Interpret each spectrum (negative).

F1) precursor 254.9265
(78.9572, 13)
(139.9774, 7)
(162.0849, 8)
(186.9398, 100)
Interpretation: Reads as inorganic or metal-containing ion. The spectrum may be mixed. RT 1317 s. Energy setting: 25.

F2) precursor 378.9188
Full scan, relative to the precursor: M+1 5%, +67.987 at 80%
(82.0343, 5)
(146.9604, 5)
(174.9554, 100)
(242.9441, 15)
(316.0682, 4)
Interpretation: Reads as inorganic or metal-containing ion. RT 1318 s. Energy setting: 25.

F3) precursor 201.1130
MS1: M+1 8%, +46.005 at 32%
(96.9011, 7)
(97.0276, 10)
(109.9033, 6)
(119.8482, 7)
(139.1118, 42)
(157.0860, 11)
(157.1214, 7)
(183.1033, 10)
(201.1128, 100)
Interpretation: Ion formula probably C10H17O4-. RT 1318 s. Energy setting: 25.
Assigned peaks: 139.1118 C9H15O-; 157.0860 C8H13O3-; 183.1033 C10H15O3-; 201.1128 C10H17O4- (precursor)

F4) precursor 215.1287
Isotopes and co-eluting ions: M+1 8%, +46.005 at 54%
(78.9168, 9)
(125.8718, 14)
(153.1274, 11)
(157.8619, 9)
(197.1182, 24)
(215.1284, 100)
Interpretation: Likely formula C11H20O4 ([M-H]-, ion C11H19O4-). RT 1318 s. Energy setting: 25.

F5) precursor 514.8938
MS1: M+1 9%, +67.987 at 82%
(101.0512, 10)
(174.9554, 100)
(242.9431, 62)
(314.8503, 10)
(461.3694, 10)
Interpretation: Reads as inorganic or metal-containing ion. RT 1319 s. Energy setting: 25.

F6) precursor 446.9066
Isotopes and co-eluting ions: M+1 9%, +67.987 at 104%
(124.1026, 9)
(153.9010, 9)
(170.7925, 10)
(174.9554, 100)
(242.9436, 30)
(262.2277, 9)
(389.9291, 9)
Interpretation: Reads as inorganic or metal-containing ion. This scan alone may not settle the call. RT 1319 s. Energy setting: 25.

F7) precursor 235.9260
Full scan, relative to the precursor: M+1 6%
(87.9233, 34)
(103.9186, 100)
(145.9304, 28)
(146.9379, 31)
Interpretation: Reads as inorganic or metal-containing ion. RT 1319 s. Energy setting: 25.

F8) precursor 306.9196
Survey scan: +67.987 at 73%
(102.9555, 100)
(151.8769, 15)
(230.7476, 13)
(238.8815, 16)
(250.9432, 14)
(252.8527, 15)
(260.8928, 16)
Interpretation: Reads as inorganic or metal-containing ion. RT 1319 s. Energy setting: 25.

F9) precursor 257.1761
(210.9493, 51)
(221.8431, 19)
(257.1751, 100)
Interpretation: Ion formula C14H25O4-; adduct and structure open. This scan alone may not settle the call. The spectrum may be mixed. RT 1320 s. Energy setting: 25.

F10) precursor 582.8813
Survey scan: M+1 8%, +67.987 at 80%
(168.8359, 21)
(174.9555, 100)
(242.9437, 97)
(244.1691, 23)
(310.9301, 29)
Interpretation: Reads as inorganic or metal-containing ion. RT 1320 s. Energy setting: 25.

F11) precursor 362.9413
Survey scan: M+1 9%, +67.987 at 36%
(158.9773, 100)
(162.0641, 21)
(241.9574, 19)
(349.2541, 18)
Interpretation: Reads as inorganic or metal-containing ion. RT 1321 s. Energy setting: 25.

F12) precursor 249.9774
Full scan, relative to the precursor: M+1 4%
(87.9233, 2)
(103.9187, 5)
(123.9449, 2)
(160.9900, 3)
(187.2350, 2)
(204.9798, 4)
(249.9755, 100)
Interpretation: Reads as inorganic or metal-containing ion. RT 1321 s. Energy setting: 25.

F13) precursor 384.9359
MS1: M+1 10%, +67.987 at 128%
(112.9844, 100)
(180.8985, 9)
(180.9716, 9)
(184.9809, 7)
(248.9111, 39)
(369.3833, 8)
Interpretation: Probably not a sample metabolite as such: salt cluster ion, C6O6F9Na2-. RT 1322 s. Energy setting: 25.

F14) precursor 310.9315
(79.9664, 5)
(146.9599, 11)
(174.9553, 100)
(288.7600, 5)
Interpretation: Reads as inorganic or metal-containing ion. The spectrum may be mixed. RT 1322 s. Energy setting: 25.

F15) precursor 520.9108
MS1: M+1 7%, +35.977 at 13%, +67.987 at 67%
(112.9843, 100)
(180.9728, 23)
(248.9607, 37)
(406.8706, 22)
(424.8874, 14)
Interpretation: Reads as inorganic or metal-containing ion. RT 1322 s. Energy setting: 25.

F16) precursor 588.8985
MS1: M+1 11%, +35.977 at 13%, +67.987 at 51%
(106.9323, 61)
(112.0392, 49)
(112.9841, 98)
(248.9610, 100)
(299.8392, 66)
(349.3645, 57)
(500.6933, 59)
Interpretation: Reads as inorganic or metal-containing ion. RT 1322 s. Energy setting: 25.

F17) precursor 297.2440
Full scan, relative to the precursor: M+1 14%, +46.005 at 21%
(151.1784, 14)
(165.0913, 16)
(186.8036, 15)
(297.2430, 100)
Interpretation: Ion formula probably C18H33O3-. RT 1322 s. Energy setting: 25.

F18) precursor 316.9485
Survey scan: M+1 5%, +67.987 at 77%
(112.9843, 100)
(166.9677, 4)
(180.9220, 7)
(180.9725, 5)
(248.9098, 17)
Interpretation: Reads as inorganic or metal-containing ion. RT 1323 s. Energy setting: 25.

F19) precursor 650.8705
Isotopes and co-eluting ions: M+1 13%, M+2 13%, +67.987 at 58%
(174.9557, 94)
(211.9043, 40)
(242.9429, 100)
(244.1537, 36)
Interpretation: Reads as inorganic or metal-containing ion. RT 1323 s. Energy setting: 25.

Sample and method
MS platform: Thermo Q Exactive Orbitrap
Method: negative ion mode
Run type: pooled QC
This injection: chromatography: Reversed phase; ACQUITY UPLC CSH C18 (150 x 2.1mm,1.7um); sample source: Renal cancer cells (RCC4) Factor Value[Ion
Title: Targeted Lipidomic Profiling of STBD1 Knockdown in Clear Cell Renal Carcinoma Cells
